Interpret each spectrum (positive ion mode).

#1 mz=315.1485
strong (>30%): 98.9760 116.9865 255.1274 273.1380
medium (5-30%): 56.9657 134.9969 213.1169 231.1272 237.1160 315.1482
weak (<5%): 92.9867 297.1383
Reads as calcium adduct ion (CaC14H27O5+). Elutes at 869 s.

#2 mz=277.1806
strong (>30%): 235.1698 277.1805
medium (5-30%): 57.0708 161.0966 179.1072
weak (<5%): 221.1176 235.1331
[M+H]+ of C17H24O3; a weak lead is (2,6-ditert-butyl-4-formylphenyl) acetate, CC(=O)Oc1c(C(C)(C)C)cc(C=O)cc1C(C)(C)C or something close to it. Elutes at 867 s.
Candidates for C17H24O3 [M+H]+, with the chance of each: (2,6-ditert-butyl-4-formylphenyl) acetate, CC(=O)Oc1c(C(C)(C)C)cc(C=O)cc1C(C)(C)C (34%); (2,4-ditert-butyl-6-formylphenyl) acetate, CC(=O)Oc1c(C=O)cc(C(C)(C)C)cc1C(C)(C)C (5%); (3,6-ditert-butyl-2-formylphenyl) acetate, CC(=O)Oc1c(C(C)(C)C)ccc(C(C)(C)C)c1C=O (3%); CC(=O)OC=C1C=C(C(C)(C)C)C(=O)C(C(C)(C)C)=C1 (3%); none of these (55%)
Peak assignments: 57.0708 = C4H9+; 161.0966 = C11H13O+ loss of C6H12O2; 179.1072 = C11H15O2+ loss of C6H10O; 235.1698 = C15H23O2+ loss of C2H2O; 277.1805 = precursor

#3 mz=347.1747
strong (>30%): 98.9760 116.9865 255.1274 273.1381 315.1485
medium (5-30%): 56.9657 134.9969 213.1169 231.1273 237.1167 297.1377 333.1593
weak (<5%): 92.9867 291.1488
Reads as calcium adduct ion (CaC15H31O6+). Elutes at 871 s.

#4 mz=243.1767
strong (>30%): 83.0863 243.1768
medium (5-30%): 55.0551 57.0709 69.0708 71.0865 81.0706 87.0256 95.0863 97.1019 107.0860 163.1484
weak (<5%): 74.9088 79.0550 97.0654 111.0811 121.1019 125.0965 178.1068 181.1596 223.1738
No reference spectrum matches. Formula: undetermined. Low-mass fragments fit 125.0965 C8H13O+, 121.1019 C9H13+, 111.0811 C7H11O+, 107.0860 C8H11+, 97.1019 C7H13+, 97.0654 C6H9O+, 95.0863 C7H11+, 83.0863 C6H11+, 81.0706 C6H9+. Elutes at 872 s.

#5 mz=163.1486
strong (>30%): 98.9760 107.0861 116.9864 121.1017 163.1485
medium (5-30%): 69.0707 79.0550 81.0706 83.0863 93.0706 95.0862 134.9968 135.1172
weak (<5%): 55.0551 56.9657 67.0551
Best ion formula, uncertain: C12H19+. Elutes at 869 s.
Peak assignments: 55.0551 = C4H7+ loss of C8H12; 67.0551 = C5H7+ loss of C7H12; 69.0707 = C5H9+ loss of C7H10; 79.0550 = C6H7+ loss of C6H12; 81.0706 = C6H9+ loss of C6H10; 83.0863 = C6H11+ loss of C6H8; 93.0706 = C7H9+ loss of C5H10; 95.0862 = C7H11+ loss of C5H8; 107.0861 = C8H11+ loss of C4H8; 121.1017 = C9H13+ loss of C3H6; 135.1172 = C10H15+ loss of C2H4; 163.1485 = precursor

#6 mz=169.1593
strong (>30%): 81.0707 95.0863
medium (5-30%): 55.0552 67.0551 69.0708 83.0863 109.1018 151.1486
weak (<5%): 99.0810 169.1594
Ion C11H21O+, likely [M+H]+ of C11H20O; structure open. Elutes at 867 s.
Candidates for C11H20O [M+H]+, with the chance of each: 10-undecen-2-one, C=CCCCCCCCC(C)=O (5%); none of these (95%)
Peak assignments: 55.0552 = C4H7+ loss of C7H14O; 67.0551 = C5H7+ loss of C6H14O; 69.0708 = C5H9+ loss of C6H12O; 81.0707 = C6H9+ loss of C5H12O; 83.0863 = C6H11+ loss of C5H10O; 95.0863 = C7H11+ loss of C4H10O; 99.0810 = C6H11O+ loss of C5H10; 109.1018 = C8H13+ loss of C3H8O; 151.1486 = C11H19+ loss of H2O; 169.1594 = precursor

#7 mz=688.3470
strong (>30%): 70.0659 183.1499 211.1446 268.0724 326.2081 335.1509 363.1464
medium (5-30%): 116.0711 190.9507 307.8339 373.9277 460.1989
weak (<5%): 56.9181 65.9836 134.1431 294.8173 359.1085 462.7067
Best ion formula, uncertain: C36H46N7O7+. Elutes at 868 s.
Peak assignments: 70.0659 = C4H8N+; 116.0711 = C5H10NO2+; 183.1499 = C10H19N2O+; 211.1446 = C11H19N2O2+; 268.0724 = C14H10N3O3+; 326.2081 = C16H28N3O4+; 359.1085 = C26H15O2+; 363.1464 = C20H19N4O3+; 460.1989 = C25H26N5O4+

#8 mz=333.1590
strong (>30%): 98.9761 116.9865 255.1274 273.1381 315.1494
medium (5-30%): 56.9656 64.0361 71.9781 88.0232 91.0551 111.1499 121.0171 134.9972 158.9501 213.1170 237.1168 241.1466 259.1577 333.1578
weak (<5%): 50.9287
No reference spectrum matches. Formula: undetermined. Mass differences fit H2O to 315.1494, C2H4O2 to 273.1381. Elutes at 871 s.

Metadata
Species: Pseudomonas frederiksbergensis
Acquired on: Q Exactive
Preparation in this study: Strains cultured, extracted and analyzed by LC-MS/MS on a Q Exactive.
Strain: OS210
Project: Tiny Earth JGI strains Batch 1
Accession: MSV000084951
